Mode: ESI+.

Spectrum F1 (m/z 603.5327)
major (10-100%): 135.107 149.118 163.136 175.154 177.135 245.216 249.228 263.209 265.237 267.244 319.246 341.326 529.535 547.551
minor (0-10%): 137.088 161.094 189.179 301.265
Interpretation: Best ion formula, uncertain: C39H71O4+. Eluted at 17.2 min.

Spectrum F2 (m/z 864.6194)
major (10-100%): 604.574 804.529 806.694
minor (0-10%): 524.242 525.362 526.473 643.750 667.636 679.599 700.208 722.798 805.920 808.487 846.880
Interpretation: Best ion formula, uncertain: C46H90NO11S+. A better scan would help confirm this. Some main peaks are unassigned, so the spectrum may be mixed. Eluted at 17.3 min.

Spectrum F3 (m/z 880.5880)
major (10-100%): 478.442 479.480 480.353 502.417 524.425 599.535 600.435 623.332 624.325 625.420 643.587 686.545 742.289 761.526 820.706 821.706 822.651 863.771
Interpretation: Best ion formula, uncertain: C45H87NO13P+. A better scan would help confirm this. Eluted at 17.3 min.

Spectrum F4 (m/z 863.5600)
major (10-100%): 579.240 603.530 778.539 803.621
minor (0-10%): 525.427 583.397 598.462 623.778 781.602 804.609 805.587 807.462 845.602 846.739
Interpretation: Best ion formula, uncertain: C45H84O13P+. A better scan would help confirm this. Eluted at 17.3 min.

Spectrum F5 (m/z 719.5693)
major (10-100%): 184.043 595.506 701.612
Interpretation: Tentatively the lipid SM 34:1;O3 (C39H79N2O7P, [M+H]+). A better scan would help confirm this. Eluted at 17.4 min.
Peak assignments: 595.506 = C33H72O6P+

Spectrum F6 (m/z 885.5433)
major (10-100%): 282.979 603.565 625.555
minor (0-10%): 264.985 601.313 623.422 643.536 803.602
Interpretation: C45H83NaO13P+; most likely C45H83O13P as [M+Na]+. No structure assigned. A better scan would help confirm this. Eluted at 17.4 min.
Peak assignments: 603.565 = C38H76NaO3+ | 625.555 = C42H73O3+ | 643.536 = C36H77NaO5P+

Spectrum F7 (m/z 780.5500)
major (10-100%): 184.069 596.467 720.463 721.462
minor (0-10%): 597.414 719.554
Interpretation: Ion formula C44H79NO8P+; adduct and structure open. Eluted at 17.5 min.

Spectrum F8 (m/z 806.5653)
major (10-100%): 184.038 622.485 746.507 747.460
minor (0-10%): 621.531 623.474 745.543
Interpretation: Best ion formula, uncertain: C46H81NO8P+. Eluted at 17.5 min.

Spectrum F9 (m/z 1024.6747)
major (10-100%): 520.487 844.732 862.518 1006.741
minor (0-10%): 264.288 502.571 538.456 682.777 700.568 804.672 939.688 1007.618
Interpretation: Best ion formula, uncertain: C52H98NO18+. A better scan would help confirm this. Some main peaks are unassigned, so the spectrum may be mixed. Eluted at 17.6 min.

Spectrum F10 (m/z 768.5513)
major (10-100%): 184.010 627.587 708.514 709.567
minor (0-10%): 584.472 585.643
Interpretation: Best ion formula, uncertain: C43H79NO8P+. A better scan would help confirm this. Eluted at 17.7 min.

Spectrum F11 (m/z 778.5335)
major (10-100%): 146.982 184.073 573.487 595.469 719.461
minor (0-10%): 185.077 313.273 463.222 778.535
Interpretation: Best ion formula, uncertain: C42H78NNaO8P+. Class: Glycerophospholipids. Eluted at 17.8 min.
Peak assignments: 146.982 = C2H5NaO4P+ | 463.222 = C23H37NaO6P+ | 573.487 = C37H65O4+ | 719.461 = C39H69NaO8P+ loss of C3H9N | 778.535 = precursor

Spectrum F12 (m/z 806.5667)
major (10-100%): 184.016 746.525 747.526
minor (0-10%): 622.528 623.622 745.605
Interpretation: C46H81NO8P+; most likely C46H80NO8P as [M+H]+. No structure assigned. A better scan would help confirm this. Eluted at 17.9 min.
Peak assignments: 184.016 = C7H7NO3P+ | 746.525 = C44H75O7P+•

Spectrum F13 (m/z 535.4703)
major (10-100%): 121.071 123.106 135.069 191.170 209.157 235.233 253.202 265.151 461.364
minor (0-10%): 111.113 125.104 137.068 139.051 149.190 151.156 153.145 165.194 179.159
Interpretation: Ion formula C34H63O4+; adduct and structure open. A better scan would help confirm this. Eluted at 17.9 min.

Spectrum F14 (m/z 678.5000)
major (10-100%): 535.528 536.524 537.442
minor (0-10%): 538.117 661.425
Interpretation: Best ion formula, uncertain: C44H69ClNO2+. A better scan would help confirm this. Eluted at 18.0 min.
Peak assignments: 537.442 = C34H62ClO2+

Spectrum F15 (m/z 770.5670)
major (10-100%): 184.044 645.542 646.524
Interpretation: Best ion formula, uncertain: C43H81NO8P+. Eluted at 18.0 min.

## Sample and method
Mass spectrometer: LTQ Velos ETD
Sample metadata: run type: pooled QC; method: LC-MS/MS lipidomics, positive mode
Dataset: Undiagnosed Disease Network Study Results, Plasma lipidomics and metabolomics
